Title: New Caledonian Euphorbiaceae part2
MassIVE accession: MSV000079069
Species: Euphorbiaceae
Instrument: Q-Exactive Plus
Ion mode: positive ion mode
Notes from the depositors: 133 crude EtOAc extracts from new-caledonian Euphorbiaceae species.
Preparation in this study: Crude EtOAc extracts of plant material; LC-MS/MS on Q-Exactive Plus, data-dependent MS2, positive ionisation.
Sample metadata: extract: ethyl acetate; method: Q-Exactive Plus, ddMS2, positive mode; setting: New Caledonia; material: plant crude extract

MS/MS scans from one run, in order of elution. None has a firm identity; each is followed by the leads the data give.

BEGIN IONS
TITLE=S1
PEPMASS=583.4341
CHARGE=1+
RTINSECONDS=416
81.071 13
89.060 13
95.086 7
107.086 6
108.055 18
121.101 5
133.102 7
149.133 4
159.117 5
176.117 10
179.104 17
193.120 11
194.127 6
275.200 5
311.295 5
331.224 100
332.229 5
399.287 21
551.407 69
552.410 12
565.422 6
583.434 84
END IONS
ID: Low-mass fragments fit 159.117 C12H15+, 107.086 C8H11+, 95.086 C7H11+, 89.060 C4H9O2+, 81.071 C6H9+.

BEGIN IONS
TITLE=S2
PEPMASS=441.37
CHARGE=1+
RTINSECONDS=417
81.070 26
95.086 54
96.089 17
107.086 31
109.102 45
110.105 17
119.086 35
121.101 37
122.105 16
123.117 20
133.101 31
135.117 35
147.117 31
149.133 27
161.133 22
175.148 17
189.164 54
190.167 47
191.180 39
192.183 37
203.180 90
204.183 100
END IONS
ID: Low-mass fragments fit 161.133 C12H17+, 149.133 C11H17+, 147.117 C11H15+, 123.117 C9H15+, 119.086 C9H11+, 109.102 C8H13+, 107.086 C8H11+, 95.086 C7H11+, 81.070 C6H9+.

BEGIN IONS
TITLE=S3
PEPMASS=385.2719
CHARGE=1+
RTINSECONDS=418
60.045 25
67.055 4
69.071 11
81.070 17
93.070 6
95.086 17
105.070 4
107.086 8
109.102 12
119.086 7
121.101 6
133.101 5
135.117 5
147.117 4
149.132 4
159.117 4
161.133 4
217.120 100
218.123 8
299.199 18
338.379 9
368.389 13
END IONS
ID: Low-mass fragments fit 119.086 C9H11+, 109.102 C8H13+, 107.086 C8H11+, 95.086 C7H11+, 93.070 C7H9+, 81.070 C6H9+, 69.071 C5H9+, 60.045 C2H6NO+.
